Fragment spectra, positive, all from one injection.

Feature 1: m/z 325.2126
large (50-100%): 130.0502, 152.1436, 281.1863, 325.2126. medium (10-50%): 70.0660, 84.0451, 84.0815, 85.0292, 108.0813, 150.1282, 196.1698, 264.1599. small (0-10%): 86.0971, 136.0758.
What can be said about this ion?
Mass differences fit C5H7NO3 to 196.1698. Low-mass fragments fit 152.1436 C10H18N+, 150.1282 C10H16N+, 136.0758 C8H10NO+, 130.0502 C5H8NO3+, 108.0813 C7H10N+, 86.0971 C5H12N+, 85.0292 C4H5O2+, 84.0815 C5H10N+, 84.0451 C4H6NO+. Collision energy 27.5.

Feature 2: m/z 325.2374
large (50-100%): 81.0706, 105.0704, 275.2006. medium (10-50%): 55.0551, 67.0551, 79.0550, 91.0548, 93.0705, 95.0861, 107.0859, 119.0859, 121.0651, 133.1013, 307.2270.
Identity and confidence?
Mass differences fit H2O to 307.2270. Low-mass fragments fit 133.1013 C10H13+, 121.0651 C8H9O+, 119.0859 C9H11+, 107.0859 C8H11+, 105.0704 C8H9+, 95.0861 C7H11+, 93.0705 C7H9+, 91.0548 C7H7+, 81.0706 C6H9+, 79.0550 C6H7+. Collision energy 27.5.

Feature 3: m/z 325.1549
large (50-100%): 121.0651 [C8H9O+], 325.1543 [precursor]. medium (10-50%): 69.0707 [C5H9+], 81.0706 [C6H9+], 84.0815 [C5H10N+], 91.0548 [C7H7+], 93.0705 [C7H9+], 95.0861 [C7H11+], 103.0547 [C8H7+], 107.0860 [C8H11+], 109.1016 [C8H13+], 123.1170 [C9H15+], 205.0973 [C11H13N2O2+ (C8H8O lost)]. small (0-10%): 67.0551 [C5H7+].
What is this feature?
Tentative composition C19H21N2O3+. Collision energy 27.5.

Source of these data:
Species named by the depositors: Sedum alfredii
Mass spectrometer: Q Exactive
Study: Reference metabolome of Sedum alfredii, several tissues, redundant spectra removed
